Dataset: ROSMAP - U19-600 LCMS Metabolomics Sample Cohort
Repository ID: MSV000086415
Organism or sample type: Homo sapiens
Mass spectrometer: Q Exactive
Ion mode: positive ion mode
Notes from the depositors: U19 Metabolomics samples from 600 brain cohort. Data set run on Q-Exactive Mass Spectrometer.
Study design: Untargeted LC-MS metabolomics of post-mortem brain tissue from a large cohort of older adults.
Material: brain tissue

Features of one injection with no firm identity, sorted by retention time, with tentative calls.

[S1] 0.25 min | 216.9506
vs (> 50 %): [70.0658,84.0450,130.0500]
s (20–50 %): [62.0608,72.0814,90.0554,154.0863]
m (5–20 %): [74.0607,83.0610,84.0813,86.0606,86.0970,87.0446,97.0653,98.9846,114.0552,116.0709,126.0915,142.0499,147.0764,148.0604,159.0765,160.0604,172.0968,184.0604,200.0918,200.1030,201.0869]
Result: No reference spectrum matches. No formula scored well.

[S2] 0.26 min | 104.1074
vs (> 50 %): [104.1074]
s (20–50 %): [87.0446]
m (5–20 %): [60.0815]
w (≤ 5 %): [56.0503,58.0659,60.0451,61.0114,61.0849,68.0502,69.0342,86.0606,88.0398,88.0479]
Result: Composition C5H14NO+; not identified further.

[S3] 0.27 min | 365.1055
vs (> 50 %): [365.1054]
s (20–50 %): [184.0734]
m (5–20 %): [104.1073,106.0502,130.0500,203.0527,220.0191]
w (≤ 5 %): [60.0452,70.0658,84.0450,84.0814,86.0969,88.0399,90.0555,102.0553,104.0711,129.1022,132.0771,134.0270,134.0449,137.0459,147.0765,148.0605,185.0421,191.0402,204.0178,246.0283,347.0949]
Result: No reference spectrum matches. No formula scored well. Neutral losses: H2O to 347.0949, C6H10O5 to 203.0527. Small ions: 148.0605 C5H10NO4+, 147.0765 C5H11N2O3+, 137.0459 C5H5N4O+, 130.0500 C5H8NO3+, 129.1022 C6H13N2O+, 106.0502 C3H8NO3+, 104.1073 C5H14NO+, 104.0711 C4H10NO2+, 102.0553 C4H8NO2+, 90.0555 C3H8NO2+, 88.0399 C3H6NO2+, 86.0969 C5H12N+, 84.0814 C5H10N+, 84.0450 C4H6NO+. Possible markers: 104.1073 (choline), 84.0814 (lysine or pipecolate immonium), 84.0450 (glutamate or glutamine fragment).

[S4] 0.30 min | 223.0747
vs (> 50 %): [134.0271 [C4H8NO2S+]]
s (20–50 %): [88.0221 [C3H6NS+]]
m (5–20 %): [56.0503 [C3H6N+],103.0394 [C4H7O3+],109.0287 [C6H5O2+],127.0391 [C6H7O3+],135.0305,223.0746 [C7H15N2O4S+ precursor]]
w (≤ 5 %): [81.0340,98.9846,136.0229]
Result: [M+H]+ of C7H14N2O4S, probably Cystathionine, NC(CCSCC(N)C(=O)O)C(=O)O. Class: Carboxylic acids and derivatives.
Ranked candidates for C7H14N2O4S [M+H]+: 0.83 Cystathionine, NC(CCSCC(N)C(=O)O)C(=O)O | 0.17 not listed

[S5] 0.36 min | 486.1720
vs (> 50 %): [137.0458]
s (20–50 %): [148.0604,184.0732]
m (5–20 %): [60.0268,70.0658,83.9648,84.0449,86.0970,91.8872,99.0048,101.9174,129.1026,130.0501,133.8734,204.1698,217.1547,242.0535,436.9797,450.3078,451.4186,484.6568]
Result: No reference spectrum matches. No formula scored well. Small ions: 137.0458 C5H5N4O+, 130.0501 C5H8NO3+, 129.1026 C6H13N2O+, 86.0970 C5H12N+, 84.0449 C4H6NO+.

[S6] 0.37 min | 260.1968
vs (> 50 %): [86.0970 [C5H12N+],98.9846]
s (20–50 %): [81.0341 [C5H5O+],85.0290 [C4H5O2+],109.0287 [C6H5O2+]]
m (5–20 %): [84.0813 [C5H10N+],127.0391 [C6H7O3+],130.0500 [C5H8NO3+],148.0604]
w (≤ 5 %): [69.0342 [C4H5O+],69.0706,72.0814,84.0450,87.1004,99.0446 [C5H7O2+],102.0553,129.1023,130.0864,136.0758,143.1178,145.0495,163.0601,216.0324,243.0261]
Result: Ion C12H26N3O3+, likely [M+H]+ of C12H25N3O3; structure open.

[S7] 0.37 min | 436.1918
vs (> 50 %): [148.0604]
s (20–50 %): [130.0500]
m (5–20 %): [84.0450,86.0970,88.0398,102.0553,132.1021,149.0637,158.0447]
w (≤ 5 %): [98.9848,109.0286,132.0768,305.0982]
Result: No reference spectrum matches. No formula scored well. Small ions: 132.1021 C6H14NO2+, 130.0500 C5H8NO3+, 102.0553 C4H8NO2+, 88.0398 C3H6NO2+, 86.0970 C5H12N+, 84.0450 C4H6NO+.

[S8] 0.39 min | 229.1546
vs (> 50 %): [229.1546 [C11H21N2O3+ precursor]]
m (5–20 %): [70.0658 [C4H8N+],142.0863 [C7H12NO2+]]
w (≤ 5 %): [58.0659 [C3H8N+],60.0816 [C3H10N+],72.0815 [C4H10N+],83.0497 [C5H7O+],85.0289 [C4H5O2+],86.0606 [C4H8NO+],86.0970 [C5H12N+],96.0447 [C5H6NO+],97.0290 [C5H5O2+],98.0604 [C5H8NO+],109.0651 [C7H9O+],113.9640,114.0552 [C5H8NO2+],116.9635,124.0758 [C7H10NO+],128.9510,131.9742,141.0004,143.0896,167.0702,170.0813 [C8H12NO3+],182.0812,194.0811,212.0916,212.1277 [C11H18NO3+]]
Result: Ion C11H21N2O3+, likely [M+H]+ of C11H20N2O3; structure open.

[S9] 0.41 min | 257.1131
vs (> 50 %): [104.1074 [C5H14NO+]]
s (20–50 %): [127.0503 [C5H7N2O2+]]
m (5–20 %): [70.0658 [C4H8N+],86.0969 [C5H12N+],108.0449 [C6H6NO+],125.0000,125.0710 [C6H9N2O+],184.0733,240.0864 [C11H14NO5+],257.1129 [C11H17N2O5+ precursor]]
w (≤ 5 %): [60.0815,84.0450 [C4H6NO+],84.0814,105.1108,125.0601,129.1023,130.0499,215.9119]
Result: [M+H]+ of C11H16N2O5; best candidate, uncertain: 1-(beta-Ribofuranosyl)-1,4-dihydronicotinamide, NC(=O)C1=CN(C2OC(CO)C(O)C2O)C=CC1.
Ranked candidates for C11H16N2O5 [M+H]+: 0.61 1-(beta-Ribofuranosyl)-1,4-dihydronicotinamide, NC(=O)C1=CN(C2OC(CO)C(O)C2O)C=CC1 | 0.39 not listed

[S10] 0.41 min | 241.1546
vs (> 50 %): [241.1545 [C12H21N2O3+ precursor]]
m (5–20 %): [98.9846,109.0287 [C6H5O2+],127.0391 [C6H7O3+]]
w (≤ 5 %): [57.0343 [C3H5O+],58.0658 [C3H8N+],69.0341 [C4H5O+],70.0658 [C4H8N+],81.0341 [C5H5O+],84.0813 [C5H10N+],85.0290 [C4H5O2+],86.0970 [C5H12N+],97.0289 [C5H5O2+],99.0445 [C5H7O2+],110.0716,112.0760,120.0810 [C8H10N+],128.1071 [C7H14NO+],144.1017 [C7H14NO2+],145.0496,156.0769,166.0497,196.0966 [C10H14NO3+]]
Result: Best ion formula, uncertain: C12H21N2O3+. This scan alone may not settle the call.

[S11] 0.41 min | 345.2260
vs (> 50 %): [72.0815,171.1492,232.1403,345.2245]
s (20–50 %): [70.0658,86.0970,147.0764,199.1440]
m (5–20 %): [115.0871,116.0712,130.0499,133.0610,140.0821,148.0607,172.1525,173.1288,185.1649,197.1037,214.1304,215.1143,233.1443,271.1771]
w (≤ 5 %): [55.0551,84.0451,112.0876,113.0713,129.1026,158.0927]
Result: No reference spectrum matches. No formula scored well. Small ions: 173.1288 C8H17N2O2+, 171.1492 C9H19N2O+, 140.0821 C6H10N3O+, 130.0499 C5H8NO3+, 116.0712 C5H10NO2+, 115.0871 C5H11N2O+, 86.0970 C5H12N+. Possible markers: 86.0970 (leucine or isoleucine immonium).

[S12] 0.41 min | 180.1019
vs (> 50 %): [150.0550 [C8H8NO2+],180.1019 [C10H14NO2+ precursor]]
s (20–50 %): [136.0757 [C8H10NO+]]
m (5–20 %): [85.0289 [C4H5O2+],108.0811 [C7H10N+],111.9686,119.0494 [C8H7O+],123.0441 [C7H7O2+],127.0392,164.0706 [C9H10NO2+],165.0546]
w (≤ 5 %): [69.0342 [C4H5O+],81.0342,94.0656,95.0496,99.0445,103.0394,110.0604 [C6H8NO+],129.9788,134.0964,137.0459,137.0596 [C8H9O2+],139.9632,145.0497,147.0439,157.9740,162.0914 [C10H12NO+],176.9737]
Result: Ion C10H14NO2+, likely [M+H]+ of C10H13NO2; structure open.

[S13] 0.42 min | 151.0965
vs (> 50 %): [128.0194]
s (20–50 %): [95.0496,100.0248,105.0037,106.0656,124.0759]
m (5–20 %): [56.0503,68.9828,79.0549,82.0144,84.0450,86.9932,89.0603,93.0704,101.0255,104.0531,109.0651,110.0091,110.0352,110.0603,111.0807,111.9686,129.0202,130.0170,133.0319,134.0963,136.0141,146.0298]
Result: Composition C6H15O4+; not identified further. Much of the strong signal is not assigned to this ion.

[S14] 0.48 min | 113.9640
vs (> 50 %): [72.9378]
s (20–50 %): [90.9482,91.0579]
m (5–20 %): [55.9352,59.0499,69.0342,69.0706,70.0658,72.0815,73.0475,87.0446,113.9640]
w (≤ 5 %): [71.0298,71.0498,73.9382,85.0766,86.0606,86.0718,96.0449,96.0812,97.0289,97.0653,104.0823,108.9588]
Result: Likely iron adduct ion: FeC2H4NO+.

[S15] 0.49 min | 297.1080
vs (> 50 %): [166.0723 [C5H12NO5+]]
s (20–50 %): [85.0402 [C3H5N2O+],88.0398 [C3H6NO2+],136.0757 [C8H10NO+],165.0546 [C9H9O3+],182.0811 [C9H12NO3+],251.1024 [C12H15N2O4+]]
m (5–20 %): [107.0494 [C7H7O+],119.0494 [C8H7O+],120.0809 [C8H10N+],123.0443 [C7H7O2+],132.0807 [C9H10N+],147.0438 [C9H7O2+],152.0567 [C4H10NO5+],167.0756,183.0846,216.0654 [C12H10NO3+],234.1124,237.0868 [C11H13N2O4+],262.0706 [C13H12NO5+],262.1077,280.1173,297.1081 [C13H17N2O6+ precursor]]
w (≤ 5 %): [70.0659,137.0788,146.0601 [C9H8NO+],217.0689,233.0921 [C12H13N2O3+]]
Result: [M+H]+ of C13H16N2O6; a weak lead is Aspartyltyrosine, NC(CC(=O)O)C(=O)NC(Cc1ccc(O)cc1)C(=O)O or something close to it. Class: Carboxylic acids and derivatives.
Ranked candidates for C13H16N2O6 [M+H]+: 0.61 Aspartyltyrosine, NC(CC(=O)O)C(=O)NC(Cc1ccc(O)cc1)C(=O)O | 0.08 NC(CC(=O)NC(Cc1ccc(O)cc1)C(=O)O)C(=O)O | 0.31 not listed

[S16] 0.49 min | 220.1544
vs (> 50 %): [60.0452 [C2H6NO+],86.0970 [C5H12N+],130.0500,141.0546]
s (20–50 %): [70.0659 [C4H8N+],84.0450 [C4H6NO+],132.1020 [C6H14NO2+],167.0704,173.1285,185.0811,203.0820]
m (5–20 %): [56.0503 [C3H6N+],83.0498 [C5H7O+],87.1003,88.0399 [C3H6NO2+],95.0496 [C6H7O+],97.0652 [C6H9O+],99.0445 [C5H7O2+],104.0533,106.0501 [C3H8NO3+],113.0600 [C6H9O2+],131.0534,133.0321,139.0750 [C8H11O2+],156.0655,174.0761,174.1316,203.0905]
Result: Best ion formula, uncertain: C10H22NO4+.

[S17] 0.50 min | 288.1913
vs (> 50 %): [86.0970 [C5H12N+]]
s (20–50 %): [72.0814 [C4H10N+],173.1284 [C8H17N2O2+],185.1649 [C10H21N2O+]]
m (5–20 %): [70.0659 [C4H8N+],127.0394 [C6H7O3+],143.1180 [C7H15N2O+],171.1491 [C9H19N2O+],175.1078 [C7H15N2O3+],175.1194,187.1443 [C9H19N2O2+],213.1597 [C11H21N2O2+]]
w (≤ 5 %): [58.0660 [C3H8N+],60.0452,69.0707,73.0850,75.0561,84.0449,87.1005,97.0654,120.0660,129.1025,130.0502,171.1129,186.1685,189.1234,199.1442,201.1234]
Result: [M+H]+ of C13H25N3O4; a weak lead is Ile-Val-Gly, CCC(C)C(N)C(=O)NC(C(=O)NCC(=O)O)C(C)C or something close to it.
Ranked candidates for C13H25N3O4 [M+H]+: 0.43 Ile-Val-Gly, CCC(C)C(N)C(=O)NC(C(=O)NCC(=O)O)C(C)C | 0.04 Val-Ile-Gly, CCC(C)C(NC(=O)C(N)C(C)C)C(=O)NCC(=O)O | 0.53 not listed

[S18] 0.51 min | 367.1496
vs (> 50 %): [120.0810 [C8H10N+],166.0863 [C9H12NO2+]]
s (20–50 %): [136.0757 [C8H10NO+],144.0808 [C10H10N+],188.0706 [C11H10NO2+],229.0971 [C13H13N2O2+],230.0812 [C13H12NO3+],247.1077 [C13H15N2O3+]]
m (5–20 %): [70.0658 [C4H8N+],130.0652 [C9H8N+],133.0607 [C4H9N2O3+],156.0808 [C11H10N+],170.0602 [C11H8NO+],184.0758 [C12H10NO+],202.0863 [C12H12NO2+],205.0971 [C11H13N2O2+],207.1128 [C11H15N2O2+],222.0434,230.1009,231.0849,239.1028 [C11H15N2O4+],258.1121 [C15H16NO3+],263.1026 [C13H15N2O4+],276.1227,332.1127 [C17H18NO6+],349.1387,350.1241 [C17H20NO7+],367.1494 [C17H23N2O7+ precursor]]
Result: Ion C17H23N2O7+, likely [M+H]+ of C17H22N2O7; structure open.
Ranked candidates for C17H22N2O7 [M+H]+: 0.28 Tryptophan 2-C-mannoside, NC(Cc1c(C2OC(CO)C(O)C(O)C2O)[nH]c2ccccc12)C(=O)O | 0.07 1-beta-D-Glucopyranosyl-L-tryptophan, NC(Cc1cn(C2OC(CO)C(O)C(O)C2O)c2ccccc12)C(=O)O | 0.65 not listed

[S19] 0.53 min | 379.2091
vs (> 50 %): [232.1404 [C8H18N5O3+],379.2089 [C17H27N6O4+ precursor]]
s (20–50 %): [70.0658 [C4H8N+],120.0810 [C8H10N+],166.0865 [C9H12NO2+],197.1034 [C8H13N4O2+]]
m (5–20 %): [76.0223,84.0450 [C4H6NO+],84.0814 [C5H10N+],86.0970 [C5H12N+],97.0651 [C6H9O+],100.0509 [C3H6N3O+],110.0715 [C5H8N3+],112.0874 [C5H10N3+],116.0707 [C5H10NO2+],129.1024 [C6H13N2O+],130.0500 [C5H8NO3+],138.8454,140.0821 [C6H10N3O+],148.0607 [C5H10NO4+],162.0220,184.0605 [C8H10NO4+],203.1024 [C8H15N2O4+],214.1299 [C8H16N5O2+],233.1440,234.0794 [C15H10N2O+•],297.1449,327.1560]
Result: Likely Gly-Arg-Phe, NCC(=O)NC(CCCN=C(N)N)C(=O)NC(Cc1ccccc1)C(=O)O or a close isomer (C17H26N6O4, [M+H]+). Class: Polypeptides.
Ranked candidates for C17H26N6O4 [M+H]+: 0.72 Gly-Arg-Phe, NCC(=O)NC(CCCN=C(N)N)C(=O)NC(Cc1ccccc1)C(=O)O | 0.04 Arg-Gly-Phe, NC(N)=NCCCC(N)C(=O)NCC(=O)NC(Cc1ccccc1)C(=O)O | 0.24 not listed
